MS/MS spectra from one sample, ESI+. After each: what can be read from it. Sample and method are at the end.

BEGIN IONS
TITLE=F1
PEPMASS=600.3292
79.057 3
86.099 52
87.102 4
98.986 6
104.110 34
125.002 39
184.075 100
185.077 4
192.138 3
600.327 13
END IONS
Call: Ion C30H51NO9P+, likely [M+H]+ of C30H50NO9P; structure open. Likely class: Glycerophospholipids. Eluted at 176 s.
Peaks:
m/z 600.327 C30H51NO9P+ precursor
m/z 184.075 C12H10NO+
m/z 98.986 H4O4P+

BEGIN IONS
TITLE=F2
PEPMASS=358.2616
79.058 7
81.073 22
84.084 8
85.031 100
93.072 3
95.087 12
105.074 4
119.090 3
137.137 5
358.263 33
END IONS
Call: Ion formula probably C19H36NO5+. A better scan would help confirm this. Some main peaks are unassigned, so the spectrum may be mixed. Eluted at 165 s.

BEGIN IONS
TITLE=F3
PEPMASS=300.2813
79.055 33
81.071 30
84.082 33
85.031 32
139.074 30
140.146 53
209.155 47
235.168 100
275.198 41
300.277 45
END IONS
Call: Fragments with one fitting formula: 84.082 C5H10N+, 81.071 C6H9+, 79.055 C6H7+. Commonly read as 84.082 (lysine or pipecolate immonium), though other structures fit. No confident formula. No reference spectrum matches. Eluted at 152 s.

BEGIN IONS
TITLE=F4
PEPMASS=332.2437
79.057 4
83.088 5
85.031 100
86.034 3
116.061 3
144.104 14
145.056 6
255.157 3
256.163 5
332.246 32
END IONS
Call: Ion formula probably C17H34NO5+. A better scan would help confirm this. Some main peaks are unassigned, so the spectrum may be mixed. Eluted at 160 s.

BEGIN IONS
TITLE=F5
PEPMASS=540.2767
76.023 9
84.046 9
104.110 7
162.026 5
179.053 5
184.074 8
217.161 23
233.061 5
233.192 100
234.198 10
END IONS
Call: Ion C26H42N3O7S+, likely [M+H]+ of C26H41N3O7S; structure open. Likely class: Carboxylic acids and derivatives. Eluted at 170 s.
Peaks:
m/z 217.161 C12H25OS+
m/z 179.053 C10H11OS+
m/z 84.046 C4H6NO+
m/z 76.023 C2H6NS+

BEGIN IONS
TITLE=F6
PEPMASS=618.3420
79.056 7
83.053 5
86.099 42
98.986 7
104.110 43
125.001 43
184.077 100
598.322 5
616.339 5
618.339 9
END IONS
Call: A weak lead: PC 22:4;O2, C30H52NO10P, [M+H]+. A better scan would help confirm this. Eluted at 165 s.
Peaks:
m/z 618.339 C30H53NO10P+ precursor
m/z 184.077 C12H10NO+
m/z 125.001 C2H6O4P+

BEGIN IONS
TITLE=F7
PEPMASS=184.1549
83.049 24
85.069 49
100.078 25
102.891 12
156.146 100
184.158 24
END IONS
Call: Reads as inorganic or metal-containing ion. A better scan would help confirm this. Eluted at 163 s.

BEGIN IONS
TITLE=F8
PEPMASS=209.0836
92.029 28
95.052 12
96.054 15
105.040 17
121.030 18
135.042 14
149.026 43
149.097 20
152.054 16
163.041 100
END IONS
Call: Precursor loses C2H6O to 163.041. Formula candidates: C12H9N4+, score 0.12. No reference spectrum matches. Eluted at 178 s.

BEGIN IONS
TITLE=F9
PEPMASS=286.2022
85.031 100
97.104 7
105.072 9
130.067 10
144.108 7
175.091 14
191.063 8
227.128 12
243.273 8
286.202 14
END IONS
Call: Composition C15H28NO4+; not identified further. A better scan would help confirm this. Some main peaks are unassigned, so the spectrum may be mixed. Eluted at 154 s.

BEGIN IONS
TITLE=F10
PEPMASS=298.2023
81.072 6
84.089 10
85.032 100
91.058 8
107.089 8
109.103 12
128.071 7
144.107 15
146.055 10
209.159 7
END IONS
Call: Composition C16H28NO4+; not identified further. Some main peaks are unassigned, so the spectrum may be mixed. Eluted at 155 s.

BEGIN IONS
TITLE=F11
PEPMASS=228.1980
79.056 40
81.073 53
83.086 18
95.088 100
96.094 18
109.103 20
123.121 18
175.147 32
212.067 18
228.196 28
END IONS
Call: Ion formula probably C13H26NO2+. Some main peaks are unassigned, so the spectrum may be mixed. Eluted at 178 s.

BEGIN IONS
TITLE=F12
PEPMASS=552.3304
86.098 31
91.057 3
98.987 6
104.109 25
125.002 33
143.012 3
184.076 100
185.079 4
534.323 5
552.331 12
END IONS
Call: A weak lead: PC 18:1;O, C26H50NO9P, [M+H]+. Eluted at 169 s.
Peaks:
m/z 552.331 C26H51NO9P+ precursor
m/z 534.323 C26H49NO8P+ loss of H2O
m/z 184.076 C12H10NO+
m/z 125.002 C2H6O4P+

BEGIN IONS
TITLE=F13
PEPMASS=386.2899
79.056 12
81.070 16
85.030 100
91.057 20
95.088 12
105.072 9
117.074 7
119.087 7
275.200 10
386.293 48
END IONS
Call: Ion formula probably C21H40NO5+. A better scan would help confirm this. Some main peaks are unassigned, so the spectrum may be mixed. Eluted at 175 s.

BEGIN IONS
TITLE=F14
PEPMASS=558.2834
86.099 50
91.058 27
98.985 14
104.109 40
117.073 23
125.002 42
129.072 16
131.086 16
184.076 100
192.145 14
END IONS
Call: Fragments with one fitting formula: 131.086 C10H11+. No confident formula. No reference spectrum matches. Eluted at 175 s.

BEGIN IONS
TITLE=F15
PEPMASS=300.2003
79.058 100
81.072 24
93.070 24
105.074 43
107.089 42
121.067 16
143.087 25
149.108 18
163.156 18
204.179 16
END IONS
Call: Fragments with one fitting formula: 163.156 C6H19N4O+, 93.070 C7H9+. No confident formula. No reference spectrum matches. Eluted at 174 s.

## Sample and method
Organism or sample type: Mus musculus
Acquired on: maXis
Preparation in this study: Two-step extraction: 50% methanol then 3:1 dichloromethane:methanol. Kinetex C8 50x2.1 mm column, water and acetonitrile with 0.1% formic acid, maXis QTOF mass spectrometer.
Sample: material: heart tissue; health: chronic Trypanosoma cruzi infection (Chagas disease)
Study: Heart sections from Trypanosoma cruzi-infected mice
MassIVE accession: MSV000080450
